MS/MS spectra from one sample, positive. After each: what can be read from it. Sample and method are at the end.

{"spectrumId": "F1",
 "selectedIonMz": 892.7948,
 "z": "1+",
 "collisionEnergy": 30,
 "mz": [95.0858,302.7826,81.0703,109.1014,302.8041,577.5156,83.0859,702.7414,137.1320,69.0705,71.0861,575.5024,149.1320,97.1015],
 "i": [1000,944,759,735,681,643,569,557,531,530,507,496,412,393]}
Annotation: Best ion formula, uncertain: C55H106NO7+. RT = 19.3 min

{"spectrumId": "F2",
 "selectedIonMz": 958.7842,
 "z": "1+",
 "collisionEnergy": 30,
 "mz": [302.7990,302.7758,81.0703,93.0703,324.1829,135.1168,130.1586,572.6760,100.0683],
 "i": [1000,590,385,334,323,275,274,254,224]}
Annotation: Best ion formula, uncertain: C62H104NO6+. RT = 19.3 min

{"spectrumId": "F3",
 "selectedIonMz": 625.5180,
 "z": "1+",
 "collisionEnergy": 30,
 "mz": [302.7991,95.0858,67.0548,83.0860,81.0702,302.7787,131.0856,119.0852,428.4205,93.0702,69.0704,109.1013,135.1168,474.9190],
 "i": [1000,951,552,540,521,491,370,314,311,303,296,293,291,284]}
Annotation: Best ion formula, uncertain: C41H69O4+. This spectrum alone may not be enough to confirm it. (p = 0.68). RT = 19.3 min

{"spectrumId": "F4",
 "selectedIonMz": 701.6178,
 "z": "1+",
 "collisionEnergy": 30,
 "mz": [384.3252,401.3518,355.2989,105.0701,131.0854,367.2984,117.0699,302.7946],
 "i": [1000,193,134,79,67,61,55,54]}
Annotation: Best ion formula, uncertain: C44H81N2O4+. Class: Fatty Acyls. (p = 0.67). RT = 19.3 min.
Ranked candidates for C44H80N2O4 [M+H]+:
  CCCCCCC(O)CCCCCCCCCCC(=O)NCc1cccc(CNC(=O)CCCCCCCCCCC(O)CCCCCC)c1 (51%)
  not listed (49%)

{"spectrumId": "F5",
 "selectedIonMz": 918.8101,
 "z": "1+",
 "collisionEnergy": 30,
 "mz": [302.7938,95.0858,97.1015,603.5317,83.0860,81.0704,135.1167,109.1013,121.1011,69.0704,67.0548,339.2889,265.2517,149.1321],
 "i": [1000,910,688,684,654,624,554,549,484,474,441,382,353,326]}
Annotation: Best ion formula, uncertain: C57H108NO7+. This scan alone may not settle the call. (p = 0.81). RT = 19.3 min

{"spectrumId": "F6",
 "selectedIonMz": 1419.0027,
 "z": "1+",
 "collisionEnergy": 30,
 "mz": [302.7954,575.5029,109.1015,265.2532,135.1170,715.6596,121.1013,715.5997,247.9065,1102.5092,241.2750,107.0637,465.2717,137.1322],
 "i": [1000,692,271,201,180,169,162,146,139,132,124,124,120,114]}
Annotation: The ion is C77H146NO17P2+. This scan alone may not settle the call. Some main peaks are unassigned, so the spectrum may be mixed. RT = 19.3 min

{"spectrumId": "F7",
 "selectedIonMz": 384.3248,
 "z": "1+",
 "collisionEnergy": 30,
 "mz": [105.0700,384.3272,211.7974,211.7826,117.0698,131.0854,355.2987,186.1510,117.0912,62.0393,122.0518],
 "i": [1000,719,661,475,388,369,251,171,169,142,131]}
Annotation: No formula scored well. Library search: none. RT = 19.3 min

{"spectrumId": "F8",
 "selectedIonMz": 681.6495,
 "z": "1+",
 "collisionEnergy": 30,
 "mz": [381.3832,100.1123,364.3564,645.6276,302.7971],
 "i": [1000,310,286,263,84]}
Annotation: The ion is C42H85N2O4+. RT = 19.4 min

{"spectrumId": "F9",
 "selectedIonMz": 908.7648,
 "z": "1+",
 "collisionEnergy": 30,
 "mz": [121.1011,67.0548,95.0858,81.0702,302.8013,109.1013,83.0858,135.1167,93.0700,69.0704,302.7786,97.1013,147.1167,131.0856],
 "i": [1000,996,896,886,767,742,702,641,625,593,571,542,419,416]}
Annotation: No formula scored well. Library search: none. RT = 19.4 min

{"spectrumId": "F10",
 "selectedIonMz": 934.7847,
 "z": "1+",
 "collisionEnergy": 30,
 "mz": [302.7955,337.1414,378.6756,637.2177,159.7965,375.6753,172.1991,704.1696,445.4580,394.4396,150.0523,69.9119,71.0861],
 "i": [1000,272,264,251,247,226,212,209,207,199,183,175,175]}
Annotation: Best ion formula, uncertain: C60H104NO6+. Some main peaks are unassigned, so the spectrum may be mixed. RT = 19.4 min

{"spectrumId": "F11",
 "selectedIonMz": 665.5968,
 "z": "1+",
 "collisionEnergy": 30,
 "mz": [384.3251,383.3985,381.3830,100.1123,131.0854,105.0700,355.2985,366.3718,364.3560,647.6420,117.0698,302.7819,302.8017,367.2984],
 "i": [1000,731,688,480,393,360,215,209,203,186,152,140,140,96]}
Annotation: No formula scored well. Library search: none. RT = 19.4 min

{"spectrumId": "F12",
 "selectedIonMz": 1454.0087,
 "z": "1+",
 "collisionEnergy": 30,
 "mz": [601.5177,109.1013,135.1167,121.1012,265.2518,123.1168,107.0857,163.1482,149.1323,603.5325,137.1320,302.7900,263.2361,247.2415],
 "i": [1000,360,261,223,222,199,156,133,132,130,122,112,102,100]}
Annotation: The ion is C81H147O17P2+. Class: Glycerophospholipids. (p = 0.99). RT = 19.4 min

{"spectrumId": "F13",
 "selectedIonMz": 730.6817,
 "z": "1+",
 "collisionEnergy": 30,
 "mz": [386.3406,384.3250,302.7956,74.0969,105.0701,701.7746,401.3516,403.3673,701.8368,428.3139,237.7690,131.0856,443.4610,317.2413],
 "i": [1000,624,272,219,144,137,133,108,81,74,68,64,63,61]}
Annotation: Tentative formulas, best first: C44H93NO4P+ (62% of fragment height). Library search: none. RT = 19.4 min

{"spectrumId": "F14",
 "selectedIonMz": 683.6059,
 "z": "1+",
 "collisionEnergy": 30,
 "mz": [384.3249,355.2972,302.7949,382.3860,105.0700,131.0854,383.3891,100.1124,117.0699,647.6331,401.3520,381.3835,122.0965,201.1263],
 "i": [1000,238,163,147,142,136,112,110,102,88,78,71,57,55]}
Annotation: No formula scored well. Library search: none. RT = 19.4 min

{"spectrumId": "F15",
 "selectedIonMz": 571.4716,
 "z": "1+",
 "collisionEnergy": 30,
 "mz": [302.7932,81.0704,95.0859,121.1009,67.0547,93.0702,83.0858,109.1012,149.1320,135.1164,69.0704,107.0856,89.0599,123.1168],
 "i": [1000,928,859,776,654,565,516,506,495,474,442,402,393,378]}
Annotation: The ion is C37H63O4+. (p = 0.97). RT = 19.4 min

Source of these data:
Acquired on: Thermo Q Exactive HF-X Orbitrap
Preparation in this study: Cells treated 24 h, MTBE/methanol lipid extraction with SPLASH LIPIDOMIX internal standard; reversed phase C30 LC, Q Exactive HF-X, polarity switching, MS 200-1400 m/z.
Run details: run type: pooled QC; method: data-dependent MS2, positive mode; material: Hep3B Cells; chromatography: Reversed phase; Thermo Accucore C30 (150 x 2.1mm,2.6um)
Title: Hep3B PNPLA3 wild type and PNPLA3(I148M) lipidomics
